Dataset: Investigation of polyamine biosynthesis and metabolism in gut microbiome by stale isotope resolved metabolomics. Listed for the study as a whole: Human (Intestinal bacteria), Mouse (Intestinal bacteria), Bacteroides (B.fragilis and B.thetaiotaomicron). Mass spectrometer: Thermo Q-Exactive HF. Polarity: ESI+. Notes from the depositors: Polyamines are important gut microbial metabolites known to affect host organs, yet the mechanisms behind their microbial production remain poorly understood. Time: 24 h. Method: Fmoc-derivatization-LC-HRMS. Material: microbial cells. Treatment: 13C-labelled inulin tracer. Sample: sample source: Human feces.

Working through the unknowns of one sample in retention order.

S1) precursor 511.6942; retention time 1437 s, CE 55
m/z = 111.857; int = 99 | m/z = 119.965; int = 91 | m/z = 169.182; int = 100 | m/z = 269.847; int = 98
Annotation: Reads as inorganic or metal-containing ion.

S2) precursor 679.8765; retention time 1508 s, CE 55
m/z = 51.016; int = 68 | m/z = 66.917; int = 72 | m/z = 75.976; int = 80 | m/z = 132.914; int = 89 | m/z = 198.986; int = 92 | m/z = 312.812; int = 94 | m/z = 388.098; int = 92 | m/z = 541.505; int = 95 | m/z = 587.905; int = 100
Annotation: Reads as inorganic or metal-containing ion.

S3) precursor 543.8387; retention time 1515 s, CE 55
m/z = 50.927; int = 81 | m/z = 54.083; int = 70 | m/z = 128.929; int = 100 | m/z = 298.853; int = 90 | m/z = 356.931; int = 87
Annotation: Reads as inorganic or metal-containing ion.

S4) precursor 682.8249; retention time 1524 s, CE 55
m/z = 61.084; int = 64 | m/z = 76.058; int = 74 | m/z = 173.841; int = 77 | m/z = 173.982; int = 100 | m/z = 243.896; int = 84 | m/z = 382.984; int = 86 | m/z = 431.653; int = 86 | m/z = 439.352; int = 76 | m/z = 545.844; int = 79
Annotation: Reads as inorganic or metal-containing ion.

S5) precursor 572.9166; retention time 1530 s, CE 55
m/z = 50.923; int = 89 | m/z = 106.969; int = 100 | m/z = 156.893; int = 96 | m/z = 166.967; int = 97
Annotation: Reads as inorganic or metal-containing ion.

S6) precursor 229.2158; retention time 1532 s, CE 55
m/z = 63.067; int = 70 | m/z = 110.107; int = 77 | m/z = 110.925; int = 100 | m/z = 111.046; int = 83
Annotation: Best ion formula, uncertain: C14H29O2+. Some main peaks are unassigned, so the spectrum may be mixed.

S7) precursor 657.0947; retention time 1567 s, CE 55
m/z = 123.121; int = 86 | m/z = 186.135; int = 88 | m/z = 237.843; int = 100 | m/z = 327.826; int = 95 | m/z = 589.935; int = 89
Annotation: Reads as inorganic or metal-containing ion.

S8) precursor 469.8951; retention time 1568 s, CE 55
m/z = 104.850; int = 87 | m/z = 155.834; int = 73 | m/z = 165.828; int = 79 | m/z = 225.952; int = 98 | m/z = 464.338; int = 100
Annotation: Reads as inorganic or metal-containing ion.

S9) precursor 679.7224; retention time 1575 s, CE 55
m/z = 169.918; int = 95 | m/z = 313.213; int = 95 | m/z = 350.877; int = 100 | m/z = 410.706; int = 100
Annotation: Reads as inorganic or metal-containing ion.

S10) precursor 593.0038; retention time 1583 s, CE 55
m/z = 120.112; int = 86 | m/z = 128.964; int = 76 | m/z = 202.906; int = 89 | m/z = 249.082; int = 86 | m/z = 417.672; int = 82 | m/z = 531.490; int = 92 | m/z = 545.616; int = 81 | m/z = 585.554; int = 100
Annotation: Reads as inorganic or metal-containing ion.

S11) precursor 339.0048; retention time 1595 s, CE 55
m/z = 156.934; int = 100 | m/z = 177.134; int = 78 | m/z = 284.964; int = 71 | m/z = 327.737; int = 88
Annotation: Reads as inorganic or metal-containing ion.

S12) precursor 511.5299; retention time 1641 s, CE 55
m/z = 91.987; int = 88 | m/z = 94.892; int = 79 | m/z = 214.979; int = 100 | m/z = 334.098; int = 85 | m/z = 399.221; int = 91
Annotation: Reads as inorganic or metal-containing ion.

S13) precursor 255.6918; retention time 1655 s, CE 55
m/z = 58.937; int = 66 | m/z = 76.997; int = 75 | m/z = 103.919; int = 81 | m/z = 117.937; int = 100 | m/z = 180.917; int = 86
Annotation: Reads as inorganic or metal-containing ion.

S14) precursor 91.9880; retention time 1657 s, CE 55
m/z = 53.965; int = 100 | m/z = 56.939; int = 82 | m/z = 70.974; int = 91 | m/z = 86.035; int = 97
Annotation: Reads as inorganic or metal-containing ion.

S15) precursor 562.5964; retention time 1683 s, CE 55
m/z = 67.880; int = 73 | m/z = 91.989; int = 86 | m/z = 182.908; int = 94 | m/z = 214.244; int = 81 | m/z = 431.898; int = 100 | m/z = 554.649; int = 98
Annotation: Reads as inorganic or metal-containing ion.
